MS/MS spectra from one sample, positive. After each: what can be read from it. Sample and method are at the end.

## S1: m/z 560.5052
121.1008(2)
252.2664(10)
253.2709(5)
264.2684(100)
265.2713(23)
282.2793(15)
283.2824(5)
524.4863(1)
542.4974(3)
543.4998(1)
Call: A weak lead: Cer 36:4;O2, C36H65NO3, [M+H]+. Observed at 613 s.
Peak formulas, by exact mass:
- 282.2793 C18H36NO+
- 264.2684 C18H34N+

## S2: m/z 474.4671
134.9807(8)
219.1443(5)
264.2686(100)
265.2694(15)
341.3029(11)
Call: Ion C32H60NO+, likely [M+H-2H2O]+ of C32H63NO3; structure open. Likely class: Sphingolipids. Observed at 627 s.
Peak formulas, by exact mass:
- 264.2686 C18H34N+

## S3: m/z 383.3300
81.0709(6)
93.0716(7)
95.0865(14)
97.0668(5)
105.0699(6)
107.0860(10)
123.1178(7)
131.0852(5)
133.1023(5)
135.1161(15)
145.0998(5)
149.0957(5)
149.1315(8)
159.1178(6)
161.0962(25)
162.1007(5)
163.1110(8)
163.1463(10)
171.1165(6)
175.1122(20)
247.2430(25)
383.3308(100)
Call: Small ions: 171.1165 C13H15+, 131.0852 C10H11+, 107.0860 C8H11+, 105.0699 C8H9+. Ranked ion formulas (unconfirmed): C27H43O+, score 0.41. Observed at 641 s.

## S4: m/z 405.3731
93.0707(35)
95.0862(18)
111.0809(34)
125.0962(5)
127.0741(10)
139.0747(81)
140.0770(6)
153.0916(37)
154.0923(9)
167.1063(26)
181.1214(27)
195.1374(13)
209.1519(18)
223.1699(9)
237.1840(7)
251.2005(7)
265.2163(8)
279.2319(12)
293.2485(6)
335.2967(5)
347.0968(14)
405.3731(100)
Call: Small ions: 153.0916 C9H13O2+, 125.0962 C8H13O+, 111.0809 C7H11O+. Observed at 643 s.

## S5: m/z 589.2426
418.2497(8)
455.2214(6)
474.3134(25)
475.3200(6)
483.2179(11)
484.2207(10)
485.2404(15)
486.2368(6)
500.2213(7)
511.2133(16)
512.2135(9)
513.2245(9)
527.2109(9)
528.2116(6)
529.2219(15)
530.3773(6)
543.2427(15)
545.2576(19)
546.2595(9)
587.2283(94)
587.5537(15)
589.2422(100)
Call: Ion formula probably C35H33N4O5+. Observed at 658 s.

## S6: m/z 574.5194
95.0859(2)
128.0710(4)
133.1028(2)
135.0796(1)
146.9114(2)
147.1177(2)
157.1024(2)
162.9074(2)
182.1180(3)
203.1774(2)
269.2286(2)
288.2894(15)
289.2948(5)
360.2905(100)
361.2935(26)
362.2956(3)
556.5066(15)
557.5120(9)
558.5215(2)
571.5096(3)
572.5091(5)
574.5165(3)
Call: Ranked ion formulas (unconfirmed): C37H68NO3+, score 0.93. Top candidate: [M+H]+ of C37H67NO3. Under C37H68NO3+: fragments: 360.2905 C23H38NO2+, 288.2894 C17H38NO2+, 128.0710 C6H10NO2+. Observed at 659 s.

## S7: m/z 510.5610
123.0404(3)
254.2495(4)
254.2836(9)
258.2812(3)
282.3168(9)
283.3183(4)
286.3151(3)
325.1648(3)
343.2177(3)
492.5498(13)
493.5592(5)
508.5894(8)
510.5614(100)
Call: Precursor loses H2O to 492.5498. Ranked ion formulas (unconfirmed): C34H72NO+, score 0.86. Top candidate: [M+H]+ of C34H71NO. Under C34H72NO+: peaks explained: 492.5498 C34H70N+, 282.3168 C19H40N+, 254.2836 C17H36N+. Observed at 663 s.

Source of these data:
Organism or sample type: Kyphosus vaigiensis
Acquired on: maXis
Preparation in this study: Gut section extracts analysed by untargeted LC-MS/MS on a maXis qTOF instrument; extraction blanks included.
Treatment: Sargassum diet
Setting: farmed
Material: gut (foregut or midgut)
Data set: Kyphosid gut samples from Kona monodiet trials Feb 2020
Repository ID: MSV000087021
